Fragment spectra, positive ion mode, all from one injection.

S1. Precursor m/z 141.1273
71.0499 62 C4H7O+ loss of C5H10
71.0862 77 C5H11+ loss of C4H6O
81.0705 24 C6H9+ loss of C3H8O
85.0653 3
95.0860 4 C7H11+ loss of C2H6O
99.0809 55 C6H11O+ loss of C3H6
123.1170 2
141.1274 100 C9H17O+ (precursor)
-> Likely formula C9H16O ([M+H]+, ion C9H17O+). Eluted at 586 s.
Possible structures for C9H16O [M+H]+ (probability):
  1-Nonen-4-one, C=CCC(=O)CCCCC (0.12)
  not listed (0.88)

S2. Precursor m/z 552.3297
70.0659 12 C4H8N+
72.0816 3
86.0970 35 C5H12N+
87.1003 5
104.1074 19 C5H14NO+
105.1109 5
125.0002 15 C2H6O4P+
130.0649 3
132.1022 5 C6H14NO2+
136.0761 11 C8H10NO+
159.0916 11
169.0766 4
184.0735 100 C5H15NO4P+
185.0771 25
-> A weak lead: PC 18:1;O, C26H50NO9P, [M+H]+. Eluted at 587 s.

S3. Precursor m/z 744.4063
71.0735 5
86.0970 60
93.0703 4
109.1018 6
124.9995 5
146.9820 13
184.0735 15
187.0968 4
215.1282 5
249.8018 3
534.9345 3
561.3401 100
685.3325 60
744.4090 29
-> Small ions: 109.1018 C8H13+, 86.0970 C5H12N+. Eluted at 599 s.

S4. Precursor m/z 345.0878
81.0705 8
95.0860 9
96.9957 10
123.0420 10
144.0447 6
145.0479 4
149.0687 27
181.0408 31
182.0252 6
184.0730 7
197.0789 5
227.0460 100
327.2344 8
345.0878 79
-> Small ions: 95.0860 C7H11+, 81.0705 C6H9+. Tentative formulas, best first: C15H18N2NaO4S+ 0.16. Eluted at 609 s.

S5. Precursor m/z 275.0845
87.0269 6 C4H7S+
91.0547 8 C7H7+
105.0703 14 C8H9+
119.0857 11 C9H11+
132.0478 19 C5H10NOS+
133.1012 11 C10H13+
144.0444 100 C9H6NO+
145.1010 6 C11H13+
147.1169 11 C11H15+
160.0216 12 C9H6NS+
171.0553 38 C10H7N2O+
173.0712 10 C10H9N2O+
257.1896 5
275.0847 42 C14H15N2O2S+ (precursor)
-> Best ion formula, uncertain: C14H15N2O2S+. Eluted at 616 s.

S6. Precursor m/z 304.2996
91.0548 68 C7H7+
212.2373 27 C14H30N+ loss of C7H8
304.2999 100 C21H38N+ (precursor)
-> Benzododecinium, CCCCCCCCCCCC[N+](C)(C)Cc1ccccc1 or a close isomer (C21H38N, [M]+). Class: Benzene and substituted derivatives. Eluted at 617 s.
Possible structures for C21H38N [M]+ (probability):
  Benzododecinium, CCCCCCCCCCCC[N+](C)(C)Cc1ccccc1 (0.97)
  not listed (0.03)

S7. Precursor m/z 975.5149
85.0289 72 C4H5O2+
95.0860 66 C7H11+
97.0288 37 C5H5O2+
107.0859 41 C8H11+
109.1015 51 C8H13+
121.1014 38 C9H13+
135.1169 39 C10H15+
141.0182 100 C6H5O4+
145.0496 44 C6H9O4+
149.1325 39 C11H17+
163.0600 40 C6H11O5+
421.3464 56
439.3570 91 C30H47O2+
457.3674 92
-> Likely formula C48H78O20 ([M+H]+, ion C48H79O20+). Eluted at 630 s.

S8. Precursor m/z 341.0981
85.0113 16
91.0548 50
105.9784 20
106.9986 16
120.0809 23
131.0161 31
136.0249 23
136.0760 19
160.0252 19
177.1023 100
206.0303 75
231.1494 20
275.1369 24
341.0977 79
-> Small ions: 136.0760 C8H10NO+, 120.0809 C8H10N+, 91.0548 C7H7+. Possible markers: 136.0760 (tyrosine immonium), 120.0809 (phenylalanine immonium), 91.0548 (benzyl or tropylium). Tentative formulas, best first: C14H17N2O8+ 0.38. Eluted at 632 s.

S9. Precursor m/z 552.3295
81.0705 16 C6H9+
83.0860 6 C6H11+
86.0970 22 C5H12N+
95.0860 13 C7H11+
97.0289 9 C5H5O2+
97.1018 6 C7H13+
104.1075 10 C5H14NO+
107.0858 10 C8H11+
109.1017 10 C8H13+
125.0002 13 C2H6O4P+
145.1012 6 C11H13+
161.1327 7 C12H17+
184.0734 100 C5H15NO4P+
185.0778 23
-> Best ion formula, uncertain: C26H51NO9P+. Class: Glycerophospholipids. Eluted at 632 s.

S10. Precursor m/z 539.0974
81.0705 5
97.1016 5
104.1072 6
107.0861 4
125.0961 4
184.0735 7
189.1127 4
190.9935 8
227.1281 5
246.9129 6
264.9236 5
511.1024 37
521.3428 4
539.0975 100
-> Best ion formula, uncertain: C30H19O10+. Eluted at 636 s.

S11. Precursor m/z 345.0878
86.0970 8 C5H12N+
95.0859 9 C7H11+
96.9959 11 CH5O3S+
123.0417 8 C5H8NaO2+
158.0578 20 C8H9NNaO+
182.0244 10
184.0406 22
184.0733 20 C10H11NNaO+
227.0794 15 C11H12N2NaO2+
228.0303 12 C7H11NNaO4S+
271.0692 23 C12H12N2NaO4+ loss of C3H6S
301.0981 71 C14H18N2NaO2S+ loss of CO2
327.2346 8
345.0883 100 C15H18N2NaO4S+ (precursor)
-> Best ion formula, uncertain: C15H18N2NaO4S+. Eluted at 648 s.

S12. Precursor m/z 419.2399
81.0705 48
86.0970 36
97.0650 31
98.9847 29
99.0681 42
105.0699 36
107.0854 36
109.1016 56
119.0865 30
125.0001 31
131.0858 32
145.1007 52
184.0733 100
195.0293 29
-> Small ions: 131.0858 C10H11+, 109.1016 C8H13+, 107.0854 C8H11+, 105.0699 C8H9+, 97.0650 C6H9O+, 86.0970 C5H12N+, 81.0705 C6H9+. Eluted at 654 s.

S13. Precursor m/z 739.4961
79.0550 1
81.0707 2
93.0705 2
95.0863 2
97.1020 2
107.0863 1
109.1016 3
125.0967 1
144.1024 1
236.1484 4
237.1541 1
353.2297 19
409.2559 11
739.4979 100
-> Best ion formula, uncertain: C39H72NaO11+. Eluted at 663 s.

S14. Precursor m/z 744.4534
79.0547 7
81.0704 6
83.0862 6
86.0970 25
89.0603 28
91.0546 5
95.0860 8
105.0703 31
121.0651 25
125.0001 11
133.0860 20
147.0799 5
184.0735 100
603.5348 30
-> Small ions: 133.0860 C6H13O3+, 121.0651 C8H9O+, 105.0703 C8H9+, 95.0860 C7H11+, 91.0546 C7H7+, 89.0603 C4H9O2+, 86.0970 C5H12N+, 83.0862 C6H11+, 81.0704 C6H9+, 79.0547 C6H7+. Possible markers: 133.0860 (polyethylene glycol unit), 89.0603 (polyethylene glycol unit). Eluted at 668 s.

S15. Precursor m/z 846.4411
91.0547 2
107.0859 11 C8H11+
119.0858 100 C9H11+
129.0547 3
135.0806 28 C9H11O+
147.0653 2
184.0734 3
281.1382 5 C15H21O5+
415.2115 20 C24H31O6+
-> Best ion formula, uncertain: C48H64NO12+. Another ion of the same compound would help confirm this. Eluted at 672 s.

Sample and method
Source given for the study: Streptomyces
Acquired on: Q Exactive
Title: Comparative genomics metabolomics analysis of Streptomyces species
